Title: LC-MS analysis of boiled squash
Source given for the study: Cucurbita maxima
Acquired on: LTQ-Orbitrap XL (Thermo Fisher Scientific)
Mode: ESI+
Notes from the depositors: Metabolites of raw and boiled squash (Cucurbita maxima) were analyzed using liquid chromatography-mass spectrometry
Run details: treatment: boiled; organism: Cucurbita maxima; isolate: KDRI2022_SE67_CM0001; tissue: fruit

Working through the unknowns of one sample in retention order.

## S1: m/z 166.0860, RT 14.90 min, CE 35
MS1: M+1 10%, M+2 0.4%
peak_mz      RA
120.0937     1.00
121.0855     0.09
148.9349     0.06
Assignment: Ion formula probably C9H12NO2+. This scan alone may not settle the call.

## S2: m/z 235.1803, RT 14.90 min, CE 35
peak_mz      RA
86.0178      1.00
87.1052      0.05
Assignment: Ion formula probably C14H23N2O+. Much of the strong signal is not assigned to this ion.

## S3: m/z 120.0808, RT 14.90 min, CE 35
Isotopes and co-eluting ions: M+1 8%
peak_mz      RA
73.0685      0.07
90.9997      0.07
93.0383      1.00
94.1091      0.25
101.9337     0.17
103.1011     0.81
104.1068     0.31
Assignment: The ion is C8H10N+. May be an in-source fragment. Much of the strong signal is not assigned to this ion.

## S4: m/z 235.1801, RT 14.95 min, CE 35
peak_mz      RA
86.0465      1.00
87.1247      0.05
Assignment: Ion formula probably C14H23N2O+.

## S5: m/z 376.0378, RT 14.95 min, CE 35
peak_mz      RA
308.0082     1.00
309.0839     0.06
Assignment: The ion is C15H17Cl3N3O2+. Much of the strong signal is not assigned to this ion.

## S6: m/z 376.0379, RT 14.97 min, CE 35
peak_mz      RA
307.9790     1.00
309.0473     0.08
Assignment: The ion is C15H17Cl3N3O2+. This scan alone may not settle the call.

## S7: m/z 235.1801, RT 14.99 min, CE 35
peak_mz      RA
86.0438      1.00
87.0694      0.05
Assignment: Ion formula probably C14H23N2O+. Much of the strong signal is not assigned to this ion.

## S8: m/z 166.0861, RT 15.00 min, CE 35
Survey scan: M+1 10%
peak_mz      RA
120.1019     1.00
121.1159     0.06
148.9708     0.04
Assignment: The ion is C9H12NO2+. This scan alone may not settle the call. Much of the strong signal is not assigned to this ion.

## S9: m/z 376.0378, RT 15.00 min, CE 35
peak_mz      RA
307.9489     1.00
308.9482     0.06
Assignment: The ion is C15H17Cl3N3O2+. This scan alone may not settle the call. Much of the strong signal is not assigned to this ion.

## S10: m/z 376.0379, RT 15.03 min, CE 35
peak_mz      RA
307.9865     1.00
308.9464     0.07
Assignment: Likely Prochloraz, CCCN(CCOc1c(Cl)cc(Cl)cc1Cl)C(=O)n1ccnc1 (C15H16Cl3N3O2, [M+H]+). This scan alone may not settle the call.
Ranked candidates for C15H16Cl3N3O2 [M+H]+: Prochloraz, CCCN(CCOc1c(Cl)cc(Cl)cc1Cl)C(=O)n1ccnc1, p=82%; not listed, p=18%

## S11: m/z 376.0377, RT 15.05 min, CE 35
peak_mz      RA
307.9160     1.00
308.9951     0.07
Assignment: The ion is C15H17Cl3N3O2+. This scan alone may not settle the call. Much of the strong signal is not assigned to this ion.

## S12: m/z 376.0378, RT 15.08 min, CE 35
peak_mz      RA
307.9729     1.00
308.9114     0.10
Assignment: [M+H]+ of C15H16Cl3N3O2; a weak lead is Prochloraz, CCCN(CCOc1c(Cl)cc(Cl)cc1Cl)C(=O)n1ccnc1 or something close to it.
Annotated peaks: 307.9729 C10H9Cl3N3O2+ (C5H8 lost)
Ranked candidates for C15H16Cl3N3O2 [M+H]+: Prochloraz, CCCN(CCOc1c(Cl)cc(Cl)cc1Cl)C(=O)n1ccnc1, p=47%; not listed, p=53%

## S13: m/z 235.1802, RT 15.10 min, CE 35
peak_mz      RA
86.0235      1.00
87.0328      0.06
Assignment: Ion formula probably C14H23N2O+. Much of the strong signal is not assigned to this ion.

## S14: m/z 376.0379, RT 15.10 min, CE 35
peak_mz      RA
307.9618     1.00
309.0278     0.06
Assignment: Ion formula probably C15H17Cl3N3O2+. This scan alone may not settle the call. Much of the strong signal is not assigned to this ion.

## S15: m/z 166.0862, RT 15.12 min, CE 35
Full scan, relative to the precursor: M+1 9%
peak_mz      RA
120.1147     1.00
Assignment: Ion formula probably C9H12NO2+. This scan alone may not settle the call. Much of the strong signal is not assigned to this ion.

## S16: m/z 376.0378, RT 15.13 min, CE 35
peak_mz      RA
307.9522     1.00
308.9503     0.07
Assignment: The ion is C15H17Cl3N3O2+. This scan alone may not settle the call. Much of the strong signal is not assigned to this ion.
